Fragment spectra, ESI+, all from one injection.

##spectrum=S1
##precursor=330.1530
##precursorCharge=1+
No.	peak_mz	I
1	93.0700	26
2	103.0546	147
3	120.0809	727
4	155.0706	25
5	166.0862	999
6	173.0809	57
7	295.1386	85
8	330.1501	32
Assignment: Fragments with one fitting formula: 120.0809 C8H10N+, 103.0546 C8H7+. Often a marker: 120.0809 (phenylalanine immonium); isomers are possible. Tentative formulas, best first: C15H24NO7+, score 0.26; C13H25NNaO7+, score 0.13. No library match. Eluted at 6.9 min.

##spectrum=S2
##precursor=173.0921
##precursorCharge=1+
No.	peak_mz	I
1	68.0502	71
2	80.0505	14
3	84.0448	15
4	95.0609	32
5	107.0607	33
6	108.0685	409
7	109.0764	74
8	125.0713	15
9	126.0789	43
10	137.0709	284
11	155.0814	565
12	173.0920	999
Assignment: Best ion formula, uncertain: C7H13N2O3+. The call may need more than this one scan. (p = 0.84). Eluted at 7.2 min.
Assigned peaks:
  68.0502: C4H6N+ (C3H7NO3 lost)
  95.0609: C5H7N2+ (C2H6O3 lost)
  107.0607: C6H7N2+ (CH6O3 lost)
  108.0685: C6H8N2+•
  109.0764: C6H9N2+ (CH2O2 + H2O lost)
  137.0709: C7H9N2O+ (2 H2O lost)
  155.0814: C7H11N2O2+ (H2O lost)
  173.0920: precursor
Ranked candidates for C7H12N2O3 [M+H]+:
  4-(1H-imidazol-5-yl)butane-1,2,3-triol, OCC(O)C(O)Cc1cnc[nH]1 45%
  other 55%

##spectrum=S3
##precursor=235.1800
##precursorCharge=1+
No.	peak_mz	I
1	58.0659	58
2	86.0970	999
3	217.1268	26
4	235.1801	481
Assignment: Ion C14H23N2O+, likely [M+H]+ of C14H22N2O; structure open. (p = 0.72). Eluted at 7.3 min.
Assigned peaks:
  58.0659: C3H8N+ (C11H15NO lost)
  86.0970: C5H12N+ (C9H11NO lost)
  235.1801: precursor

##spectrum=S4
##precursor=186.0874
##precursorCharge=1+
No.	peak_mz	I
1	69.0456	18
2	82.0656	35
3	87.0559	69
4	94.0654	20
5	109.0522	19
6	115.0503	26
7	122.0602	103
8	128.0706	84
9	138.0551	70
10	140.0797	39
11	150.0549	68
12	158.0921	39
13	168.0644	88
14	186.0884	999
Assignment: Composition C7H12N3O3+; not identified further. This scan alone may not settle the call. Eluted at 7.3 min.

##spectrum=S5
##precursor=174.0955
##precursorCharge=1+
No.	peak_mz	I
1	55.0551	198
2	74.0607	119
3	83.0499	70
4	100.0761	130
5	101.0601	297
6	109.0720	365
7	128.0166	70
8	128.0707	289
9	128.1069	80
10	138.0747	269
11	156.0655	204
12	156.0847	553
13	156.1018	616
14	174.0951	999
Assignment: Mass differences fit H2O to 156.0847, 2 H2O to 138.0747. Fragments with one fitting formula: 83.0499 C5H7O+, 74.0607 C3H8NO+, 55.0551 C4H7+. Formula: undetermined. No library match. The spectrum may be mixed. Eluted at 7.3 min.

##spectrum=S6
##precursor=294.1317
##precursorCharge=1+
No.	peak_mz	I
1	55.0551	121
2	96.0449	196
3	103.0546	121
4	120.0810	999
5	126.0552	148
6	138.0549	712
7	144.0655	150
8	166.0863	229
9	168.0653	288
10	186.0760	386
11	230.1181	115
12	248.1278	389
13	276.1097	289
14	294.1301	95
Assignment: Mass differences fit CH2O2 to 248.1278. Fragments with one fitting formula: 144.0655 C6H10NO3+, 120.0810 C8H10N+, 103.0546 C8H7+, 55.0551 C4H7+. Often a marker: 120.0810 (phenylalanine immonium); isomers are possible. Formula: undetermined. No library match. The spectrum may be mixed. Eluted at 7.4 min.

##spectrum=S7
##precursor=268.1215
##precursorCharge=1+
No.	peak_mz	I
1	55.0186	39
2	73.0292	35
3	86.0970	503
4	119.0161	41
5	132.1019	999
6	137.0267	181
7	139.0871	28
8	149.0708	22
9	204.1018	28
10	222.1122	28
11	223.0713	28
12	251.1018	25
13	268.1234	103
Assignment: Tentative formulas, best first: C10H22NO5S+, score 0.73; C12H19N3O2P+, score 0.20. If right, neutral C10H21NO5S, [M+H]+. Assuming C10H22NO5S+: assigned ions: 137.0267 C4H9O3S+, 132.1019 C6H14NO2+, 119.0161 C4H7O2S+, 86.0970 C5H12N+. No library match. Eluted at 7.4 min.

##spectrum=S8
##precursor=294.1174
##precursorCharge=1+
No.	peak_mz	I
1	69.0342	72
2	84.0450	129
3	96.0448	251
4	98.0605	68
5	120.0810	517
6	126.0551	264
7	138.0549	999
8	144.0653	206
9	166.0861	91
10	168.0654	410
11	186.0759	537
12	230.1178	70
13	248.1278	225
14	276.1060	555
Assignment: [M+H]+ of C11H19NO8; probably N-Acetylmuramic Acid, CC(=O)NC1C(O)OC(CO)C(O)C1OC(C)C(=O)O or a near isomer. Likely class: Organooxygen compounds. (p = 0.87). Eluted at 7.5 min.
Assigned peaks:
  69.0342: C4H5O+
  84.0450: C4H6NO+
  96.0448: C5H6NO+ (C6H14O7 lost)
  98.0605: C5H8NO+ (C6H12O7 lost)
  120.0810: C8H10N+ (C3H10O8 lost)
  126.0551: C6H8NO2+ (C5H12O6 lost)
  138.0549: C7H8NO2+ (C4H12O6 lost)
  144.0653: C6H10NO3+ (C5H10O5 lost)
  166.0861: C9H12NO2+ (C2H8O6 lost)
  168.0654: C8H10NO3+ (C3H10O5 lost)
  186.0759: C8H12NO4+ (C3H8O4 lost)
Ranked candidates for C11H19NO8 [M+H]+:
  N-Acetylmuramic Acid, CC(=O)NC1C(O)OC(CO)C(O)C1OC(C)C(=O)O 61%
  other 39%

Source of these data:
Organism or sample type: Homo sapiens
Mass spectrometer: Thermo Q Exactive HF hybrid Orbitrap
Sample metadata: clinical group: peanut allergic; material: feces; allergic infant: Allergic 8 yrs; chromatography: HILIC; SeQuant ZIC-pHILIC (150 x 2.1 mm,5um)
Study: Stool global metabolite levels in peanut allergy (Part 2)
